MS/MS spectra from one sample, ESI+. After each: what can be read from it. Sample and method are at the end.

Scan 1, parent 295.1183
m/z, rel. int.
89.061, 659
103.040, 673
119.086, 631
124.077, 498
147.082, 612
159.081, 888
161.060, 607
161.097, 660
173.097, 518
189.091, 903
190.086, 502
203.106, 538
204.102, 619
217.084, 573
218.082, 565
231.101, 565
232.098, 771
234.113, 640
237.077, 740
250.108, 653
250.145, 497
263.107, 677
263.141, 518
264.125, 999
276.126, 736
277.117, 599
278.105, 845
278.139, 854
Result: Likely formula C13H20O6 ([M+Na]+, ion C13H20NaO6+). This ion alone may not settle the call. RT 271 s.
Peak assignments: 231.101 C12H16NaO3+ (loss of CH2O2 + H2O); 217.084 C11H14NaO3+ (loss of C2H6O3); 173.097 C12H13O+; 161.097 C11H13O+; 161.060 C10H9O2+; 159.081 C11H11O+; 147.082 C10H11O+; 119.086 C9H11+; 103.040 C4H7O3+; 89.061 C4H9O2+

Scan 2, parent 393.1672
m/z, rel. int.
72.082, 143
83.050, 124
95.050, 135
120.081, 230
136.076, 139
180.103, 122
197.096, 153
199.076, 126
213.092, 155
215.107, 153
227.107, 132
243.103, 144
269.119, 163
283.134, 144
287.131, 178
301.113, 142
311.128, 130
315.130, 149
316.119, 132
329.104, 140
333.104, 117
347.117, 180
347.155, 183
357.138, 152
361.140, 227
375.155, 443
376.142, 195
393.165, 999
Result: Best ion formula, uncertain: C19H25N2O7+. A better scan would help confirm this. RT 272 s.
Peak assignments: 393.165 C19H25N2O7+ (precursor); 376.142 C19H22NO7+ (loss of NH3); 375.155 C19H23N2O6+ (loss of H2O); 361.140 C18H21N2O6+ (loss of CH4O); 347.117 C18H19O7+ (loss of CH6N2); 329.104 C18H17O6+ (loss of CH8N2O); 316.119 C17H18NO5+ (loss of C2H7NO2); 287.131 C17H19O4+; 283.134 C18H19O3+; 269.119 C17H17O3+; 243.103 C15H15O3+; 227.107 C15H15O2+; 215.107 C14H15O2+; 213.092 C14H13O2+; 199.076 C13H11O2+; 197.096 C14H13O+; 180.103 C10H14NO2+; 136.076 C8H10NO+; 120.081 C8H10N+; 95.050 C6H7O+; 83.050 C5H7O+; 72.082 C4H10N+

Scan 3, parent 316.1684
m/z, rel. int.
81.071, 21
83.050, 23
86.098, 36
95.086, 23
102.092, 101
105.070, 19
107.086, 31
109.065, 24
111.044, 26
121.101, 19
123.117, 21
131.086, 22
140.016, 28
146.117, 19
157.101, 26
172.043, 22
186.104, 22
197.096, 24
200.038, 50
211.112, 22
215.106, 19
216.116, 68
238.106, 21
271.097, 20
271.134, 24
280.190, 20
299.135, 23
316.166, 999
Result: Neutral losses: HCl to 280.190. Low-mass fragments fit 86.098 C5H12N+. Often a marker: 86.098 (leucine or isoleucine immonium); isomers are possible. No formula scored well. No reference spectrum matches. RT 273 s.

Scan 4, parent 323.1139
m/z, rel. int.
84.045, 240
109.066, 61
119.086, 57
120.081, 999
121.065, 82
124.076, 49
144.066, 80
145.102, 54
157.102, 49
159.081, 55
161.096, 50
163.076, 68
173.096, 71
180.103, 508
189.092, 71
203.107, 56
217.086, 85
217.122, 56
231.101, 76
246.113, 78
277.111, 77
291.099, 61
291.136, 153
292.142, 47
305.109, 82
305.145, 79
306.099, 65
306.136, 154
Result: Low-mass fragments fit 84.045 C4H6NO+. Often a marker: 84.045 (glutamate or glutamine fragment); isomers are possible. Ranked ion formulas (unconfirmed): C17H15N4O3+ (77% of fragment height). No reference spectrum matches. RT 274 s.

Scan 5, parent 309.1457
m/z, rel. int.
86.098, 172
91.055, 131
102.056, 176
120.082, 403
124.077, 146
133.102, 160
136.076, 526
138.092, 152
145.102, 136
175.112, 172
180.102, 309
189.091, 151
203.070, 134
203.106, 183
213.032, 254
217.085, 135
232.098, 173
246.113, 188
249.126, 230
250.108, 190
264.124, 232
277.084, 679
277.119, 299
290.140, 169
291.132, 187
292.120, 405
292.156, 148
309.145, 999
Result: Likely formula C15H20N2O5 ([M+H]+, ion C15H21N2O5+). Likely class: Carboxylic acids and derivatives. RT 275 s.
Peak assignments: 309.145 C15H21N2O5+ (precursor); 292.120 C15H18NO5+ (loss of NH3); 277.119 C14H17N2O4+ (loss of CH4O); 264.124 C14H18NO4+ (loss of CH3NO); 250.108 C13H16NO4+ (loss of C2H5NO); 249.126 C13H17N2O3+ (loss of C2H4O2); 246.113 C14H16NO3+ (loss of CH5NO2); 232.098 C13H14NO3+ (loss of C2H7NO2); 203.070 C12H11O3+; 189.091 C12H13O2+; 180.102 C10H14NO2+; 175.112 C12H15O+; 145.102 C11H13+; 138.092 C8H12NO+; 136.076 C8H10NO+; 124.077 C7H10NO+; 120.082 C8H10N+; 102.056 C4H8NO2+; 91.055 C7H7+; 86.098 C5H12N+

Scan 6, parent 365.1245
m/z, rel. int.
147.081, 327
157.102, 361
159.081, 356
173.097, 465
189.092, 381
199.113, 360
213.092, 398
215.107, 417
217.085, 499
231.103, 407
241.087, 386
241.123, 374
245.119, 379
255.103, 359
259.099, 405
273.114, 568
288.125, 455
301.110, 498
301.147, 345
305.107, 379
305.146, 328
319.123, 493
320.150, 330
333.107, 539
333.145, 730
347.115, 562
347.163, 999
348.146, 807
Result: Likely formula C18H20O8 ([M+H]+, ion C18H21O8+). A better scan would help confirm this. RT 275 s.
Peak assignments: 347.115 C18H19O7+ (loss of H2O); 319.123 C17H19O6+ (loss of CH2O2); 301.110 C17H17O5+ (loss of CH2O2 + H2O); 273.114 C16H17O4+ (loss of C2H4O4); 259.099 C15H15O4+; 255.103 C16H15O3+; 245.119 C15H17O3+; 241.123 C16H17O2+; 241.087 C15H13O3+; 231.103 C14H15O3+; 217.085 C13H13O3+; 215.107 C14H15O2+; 213.092 C14H13O2+; 199.113 C14H15O+; 189.092 C12H13O2+; 173.097 C12H13O+; 159.081 C11H11O+; 157.102 C12H13+; 147.081 C10H11O+

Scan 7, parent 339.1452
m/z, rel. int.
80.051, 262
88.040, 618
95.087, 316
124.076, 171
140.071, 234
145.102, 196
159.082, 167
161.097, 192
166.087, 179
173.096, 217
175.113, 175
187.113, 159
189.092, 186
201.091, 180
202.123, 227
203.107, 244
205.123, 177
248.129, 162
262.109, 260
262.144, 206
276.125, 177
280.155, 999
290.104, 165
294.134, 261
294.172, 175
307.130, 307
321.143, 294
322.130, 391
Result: Neutral losses: C6H12O6 to 159.082. Low-mass fragments fit 95.087 C7H11+, 88.040 C3H6NO2+, 80.051 C5H6N+. No formula scored well. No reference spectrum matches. RT 276 s.

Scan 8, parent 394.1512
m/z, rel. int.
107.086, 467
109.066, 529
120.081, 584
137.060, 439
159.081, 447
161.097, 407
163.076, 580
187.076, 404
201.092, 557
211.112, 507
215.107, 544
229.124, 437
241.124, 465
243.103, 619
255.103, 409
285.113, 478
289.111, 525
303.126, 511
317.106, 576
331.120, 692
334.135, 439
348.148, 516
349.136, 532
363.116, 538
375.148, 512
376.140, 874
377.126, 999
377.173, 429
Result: Best ion formula, uncertain: C19H24NO8+. RT 277 s.
Peak assignments: 377.126 C19H21O8+ (loss of NH3); 376.140 C19H22NO7+ (loss of H2O); 348.148 C18H22NO6+ (loss of CH2O2); 331.120 C18H19O6+ (loss of CH5NO2); 317.106 C17H17O6+ (loss of C2H7NO2); 303.126 C17H19O5+ (loss of C2H5NO3); 289.111 C16H17O5+; 285.113 C17H17O4+; 255.103 C16H15O3+; 243.103 C15H15O3+; 241.124 C16H17O2+; 229.124 C15H17O2+; 215.107 C14H15O2+; 211.112 C15H15O+; 201.092 C13H13O2+; 187.076 C12H11O2+; 163.076 C10H11O2+; 161.097 C11H13O+; 159.081 C11H11O+; 137.060 C8H9O2+; 120.081 C8H10N+; 109.066 C7H9O+; 107.086 C8H11+

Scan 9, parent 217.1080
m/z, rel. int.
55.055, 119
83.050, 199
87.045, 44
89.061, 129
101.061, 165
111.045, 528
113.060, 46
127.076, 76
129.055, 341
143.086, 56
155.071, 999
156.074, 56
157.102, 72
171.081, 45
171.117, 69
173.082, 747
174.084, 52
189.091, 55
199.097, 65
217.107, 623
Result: Tentatively Lactone G (AA-DEG), O=C1CCCCC(=O)OCCOCCO1 or a related isomer (C10H16O5, [M+H]+). RT 279 s.
Ranked candidates for C10H16O5 [M+H]+: Lactone G (AA-DEG), O=C1CCCCC(=O)OCCOCCO1 (0.36); something else (0.64)
Peak assignments: 217.107 C10H17O5+ (precursor); 199.097 C10H15O4+ (loss of H2O); 173.082 C8H13O4+ (loss of C2H4O); 155.071 C8H11O3+ (loss of C2H6O2); 129.055 C6H9O3+ (loss of C4H8O2); 127.076 C7H11O2+ (loss of C3H6O3); 113.060 C6H9O2+; 111.045 C6H7O2+; 101.061 C5H9O2+; 89.061 C4H9O2+; 87.045 C4H7O2+; 83.050 C5H7O+; 55.055 C4H7+

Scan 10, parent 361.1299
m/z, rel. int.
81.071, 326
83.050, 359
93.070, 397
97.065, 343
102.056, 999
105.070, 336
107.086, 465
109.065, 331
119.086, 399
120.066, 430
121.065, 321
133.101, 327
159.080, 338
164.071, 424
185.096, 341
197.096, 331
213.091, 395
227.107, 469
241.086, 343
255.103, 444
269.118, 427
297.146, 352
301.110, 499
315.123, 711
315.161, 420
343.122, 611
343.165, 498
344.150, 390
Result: Best ion formula, uncertain: C19H21O7+. RT 284 s.
Peak assignments: 343.122 C19H19O6+ (loss of H2O); 315.123 C18H19O5+ (loss of CH2O2); 301.110 C17H17O5+ (loss of C2H4O2); 269.118 C17H17O3+ (loss of C2H4O4); 255.103 C16H15O3+; 241.086 C15H13O3+; 227.107 C15H15O2+; 213.091 C14H13O2+; 197.096 C14H13O+; 185.096 C13H13O+; 159.080 C11H11O+; 121.065 C8H9O+; 119.086 C9H11+; 109.065 C7H9O+; 107.086 C8H11+; 105.070 C8H9+; 97.065 C6H9O+; 93.070 C7H9+; 83.050 C5H7O+; 81.071 C6H9+

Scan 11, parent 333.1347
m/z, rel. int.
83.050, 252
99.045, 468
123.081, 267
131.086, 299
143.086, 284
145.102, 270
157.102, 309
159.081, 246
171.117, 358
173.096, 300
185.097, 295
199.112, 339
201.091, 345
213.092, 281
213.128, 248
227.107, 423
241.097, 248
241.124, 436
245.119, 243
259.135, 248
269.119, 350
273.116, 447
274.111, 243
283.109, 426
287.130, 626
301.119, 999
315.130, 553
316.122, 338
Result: Neutral losses: CH2O2 to 287.130, CH2O2 + H2O to 269.119, C5H8O4 to 201.091, C6H8O6 to 157.102. No formula scored well. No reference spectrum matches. RT 285 s.

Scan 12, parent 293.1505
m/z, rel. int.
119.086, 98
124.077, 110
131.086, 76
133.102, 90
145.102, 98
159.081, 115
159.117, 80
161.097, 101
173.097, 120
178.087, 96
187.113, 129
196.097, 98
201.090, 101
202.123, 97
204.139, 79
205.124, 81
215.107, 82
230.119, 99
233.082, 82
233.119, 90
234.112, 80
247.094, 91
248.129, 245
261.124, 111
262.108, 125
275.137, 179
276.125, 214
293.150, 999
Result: Best ion formula, uncertain: C15H21N2O4+. A better scan would help confirm this. RT 286 s.
Peak assignments: 293.150 C15H21N2O4+ (precursor); 276.125 C15H18NO4+ (loss of NH3); 262.108 C14H16NO4+ (loss of CH5N); 261.124 C14H17N2O3+ (loss of CH4O); 248.129 C14H18NO3+ (loss of CH3NO); 234.112 C13H16NO3+ (loss of C2H5NO); 233.119 C14H17O3+ (loss of CH4N2O); 233.082 C13H13O4+ (loss of C2H8N2); 230.119 C14H16NO2+ (loss of CH5NO2); 215.107 C14H15O2+ (loss of CH6N2O2); 205.124 C13H17O2+ (loss of C2H4N2O2); 204.139 C13H18NO+ (loss of C2H3NO3); 202.123 C13H16NO+ (loss of C2H5NO3); 196.097 C10H14NO3+ (loss of C5H7NO); 187.113 C13H15O+; 178.087 C10H12NO2+; 173.097 C12H13O+; 161.097 C11H13O+; 159.117 C12H15+; 159.081 C11H11O+; 145.102 C11H13+; 131.086 C10H11+; 124.077 C7H10NO+; 119.086 C9H11+

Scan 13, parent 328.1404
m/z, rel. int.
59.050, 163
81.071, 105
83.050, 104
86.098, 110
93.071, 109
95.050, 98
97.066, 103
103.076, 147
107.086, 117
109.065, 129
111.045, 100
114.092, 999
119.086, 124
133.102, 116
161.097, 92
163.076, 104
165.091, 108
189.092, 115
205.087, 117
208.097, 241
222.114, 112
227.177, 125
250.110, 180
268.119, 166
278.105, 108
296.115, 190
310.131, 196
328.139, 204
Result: Best ion formula, uncertain: C15H22NO7+. RT 293 s.
Peak assignments: 328.139 C15H22NO7+ (precursor); 310.131 C15H20NO6+ (loss of H2O); 296.115 C14H18NO6+ (loss of CH4O); 278.105 C14H16NO5+ (loss of CH6O2); 268.119 C13H18NO5+ (loss of C2H4O2); 250.110 C13H16NO4+ (loss of C2H6O3); 222.114 C12H16NO3+; 208.097 C11H14NO3+; 205.087 C12H13O3+; 189.092 C12H13O2+; 165.091 C10H13O2+; 163.076 C10H11O2+; 161.097 C11H13O+; 119.086 C9H11+; 114.092 C6H12NO+; 111.045 C6H7O2+; 109.065 C7H9O+; 107.086 C8H11+; 103.076 C5H11O2+; 97.066 C6H9O+; 95.050 C6H7O+; 93.071 C7H9+; 86.098 C5H12N+; 83.050 C5H7O+; 81.071 C6H9+; 59.050 C3H7O+

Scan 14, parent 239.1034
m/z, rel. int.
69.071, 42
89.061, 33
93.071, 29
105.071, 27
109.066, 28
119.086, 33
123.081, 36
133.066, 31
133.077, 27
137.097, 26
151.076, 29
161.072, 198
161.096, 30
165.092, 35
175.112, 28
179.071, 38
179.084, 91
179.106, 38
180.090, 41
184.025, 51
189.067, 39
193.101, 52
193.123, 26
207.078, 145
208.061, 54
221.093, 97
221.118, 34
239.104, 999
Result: Likely formula C11H14N2O4 ([M+H]+, ion C11H15N2O4+). RT 294 s.
Ranked candidates for C11H14N2O4 [M+H]+: 3-[5-(3-methoxy-3-oxopropyl)pyrazin-2-yl]propanoic acid, COC(=O)CCc1cnc(CCC(=O)O)cn1 (0.27); something else (0.73)
Peak assignments: 239.104 C11H15N2O4+ (precursor); 221.093 C11H13N2O3+ (loss of H2O); 208.061 C10H10NO4+ (loss of CH5N); 207.078 C10H11N2O3+ (loss of CH4O); 189.067 C10H9N2O2+ (loss of CH6O2); 179.084 C9H11N2O2+ (loss of C2H4O2); 179.071 C10H11O3+ (loss of CH4N2O); 165.092 C10H13O2+ (loss of CH2N2O2); 161.072 C9H9N2O+ (loss of C2H6O3); 151.076 C9H11O2+ (loss of C2H4N2O2); 133.077 C8H9N2+; 133.066 C9H9O+; 119.086 C9H11+; 109.066 C7H9O+; 105.071 C8H9+; 93.071 C7H9+; 89.061 C4H9O2+; 69.071 C5H9+

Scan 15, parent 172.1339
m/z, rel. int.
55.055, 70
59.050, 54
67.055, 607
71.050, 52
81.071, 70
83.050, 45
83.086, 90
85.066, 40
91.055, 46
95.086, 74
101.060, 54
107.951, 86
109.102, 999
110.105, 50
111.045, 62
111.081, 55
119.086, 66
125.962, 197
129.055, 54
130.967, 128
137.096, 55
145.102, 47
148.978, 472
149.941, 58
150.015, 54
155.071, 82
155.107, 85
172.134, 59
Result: Likely formula C9H14O2 ([M+NH4]+, ion C9H18NO2+). RT 296 s.
Peak assignments: 172.134 C9H18NO2+ (precursor); 155.107 C9H15O2+ (loss of NH3); 119.086 C9H11+ (loss of 2 H2O + NH3); 111.081 C7H11O+ (loss of C2H7NO); 109.102 C8H13+ (loss of CH5NO2); 101.060 C5H9O2+ (loss of C4H9N); 95.086 C7H11+ (loss of C2H7NO2); 91.055 C7H7+ (loss of C2H11NO2); 85.066 C5H9O+ (loss of C4H9NO); 83.086 C6H11+ (loss of C3H7NO2); 83.050 C5H7O+ (loss of C4H11NO); 81.071 C6H9+ (loss of C3H9NO2); 71.050 C4H7O+; 67.055 C5H7+; 59.050 C3H7O+; 55.055 C4H7+

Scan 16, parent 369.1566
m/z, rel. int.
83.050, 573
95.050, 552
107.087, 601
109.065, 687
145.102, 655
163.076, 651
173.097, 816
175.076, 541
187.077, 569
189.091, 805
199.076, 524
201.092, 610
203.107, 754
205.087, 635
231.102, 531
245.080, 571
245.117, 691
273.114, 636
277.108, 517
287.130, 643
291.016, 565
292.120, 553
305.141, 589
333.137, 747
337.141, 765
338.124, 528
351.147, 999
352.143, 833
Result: Best ion formula, uncertain: C18H25O8+. This ion alone may not settle the call. RT 299 s.
Peak assignments: 351.147 C18H23O7+ (loss of H2O); 333.137 C18H21O6+ (loss of 2 H2O); 305.141 C17H21O5+ (loss of CH2O2 + H2O); 287.130 C17H19O4+ (loss of CH6O4); 277.108 C15H17O5+ (loss of C3H8O3); 273.114 C16H17O4+ (loss of C2H8O4); 245.117 C15H17O3+; 231.102 C14H15O3+; 205.087 C12H13O3+; 203.107 C13H15O2+; 201.092 C13H13O2+; 199.076 C13H11O2+; 189.091 C12H13O2+; 187.077 C12H11O2+; 175.076 C11H11O2+; 173.097 C12H13O+; 163.076 C10H11O2+; 145.102 C11H13+; 109.065 C7H9O+; 107.087 C8H11+; 95.050 C6H7O+; 83.050 C5H7O+

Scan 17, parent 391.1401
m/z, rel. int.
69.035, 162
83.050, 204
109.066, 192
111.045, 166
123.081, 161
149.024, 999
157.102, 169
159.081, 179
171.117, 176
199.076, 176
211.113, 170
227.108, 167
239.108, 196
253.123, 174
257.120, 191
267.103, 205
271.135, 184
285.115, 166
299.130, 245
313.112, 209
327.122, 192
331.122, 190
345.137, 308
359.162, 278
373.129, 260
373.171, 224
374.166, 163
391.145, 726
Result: Likely formula C20H22O8 ([M+H]+, ion C20H23O8+). A better scan would help confirm this. RT 305 s.
Peak assignments: 391.145 C20H23O8+ (precursor); 373.129 C20H21O7+ (loss of H2O); 345.137 C19H21O6+ (loss of CH2O2); 331.122 C18H19O6+ (loss of C2H4O2); 327.122 C19H19O5+ (loss of CH2O2 + H2O); 313.112 C18H17O5+ (loss of C2H6O3); 299.130 C18H19O4+ (loss of C2H4O4); 285.115 C17H17O4+; 271.135 C17H19O3+; 267.103 C17H15O3+; 257.120 C16H17O3+; 253.123 C17H17O2+; 239.108 C16H15O2+; 227.108 C15H15O2+; 211.113 C15H15O+; 199.076 C13H11O2+; 171.117 C13H15+; 159.081 C11H11O+; 157.102 C12H13+; 149.024 C8H5O3+; 111.045 C6H7O2+; 109.066 C7H9O+; 83.050 C5H7O+; 69.035 C4H5O+

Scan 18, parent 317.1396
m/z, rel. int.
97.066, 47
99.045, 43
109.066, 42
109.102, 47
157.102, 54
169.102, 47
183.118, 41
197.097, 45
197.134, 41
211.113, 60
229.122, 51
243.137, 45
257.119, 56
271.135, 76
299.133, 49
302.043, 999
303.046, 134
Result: Composition C18H21O5+; not identified further. A better scan would help confirm this. RT 309 s.

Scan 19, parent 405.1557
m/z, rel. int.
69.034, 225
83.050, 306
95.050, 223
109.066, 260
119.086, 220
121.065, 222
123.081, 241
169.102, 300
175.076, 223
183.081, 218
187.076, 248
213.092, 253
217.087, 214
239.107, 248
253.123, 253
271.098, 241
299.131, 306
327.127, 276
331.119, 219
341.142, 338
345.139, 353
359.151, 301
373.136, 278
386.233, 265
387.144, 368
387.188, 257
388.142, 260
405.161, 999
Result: Best ion formula, uncertain: C21H25O8+. RT 315 s.
Peak assignments: 405.161 C21H25O8+ (precursor); 387.144 C21H23O7+ (loss of H2O); 359.151 C20H23O6+ (loss of CH2O2); 345.139 C19H21O6+ (loss of C2H4O2); 341.142 C20H21O5+ (loss of CH2O2 + H2O); 331.119 C18H19O6+ (loss of C3H6O2); 327.127 C19H19O5+ (loss of C2H6O3); 299.131 C18H19O4+; 271.098 C16H15O4+; 253.123 C17H17O2+; 239.107 C16H15O2+; 217.087 C13H13O3+; 213.092 C14H13O2+; 187.076 C12H11O2+; 183.081 C13H11O+; 175.076 C11H11O2+; 169.102 C13H13+; 121.065 C8H9O+; 119.086 C9H11+; 109.066 C7H9O+; 95.050 C6H7O+; 83.050 C5H7O+; 69.034 C4H5O+

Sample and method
Listed for the study as a whole: Synechococcus, environmental samples
Instrument: Q Exactive
Method: Pos mode, MS2
Data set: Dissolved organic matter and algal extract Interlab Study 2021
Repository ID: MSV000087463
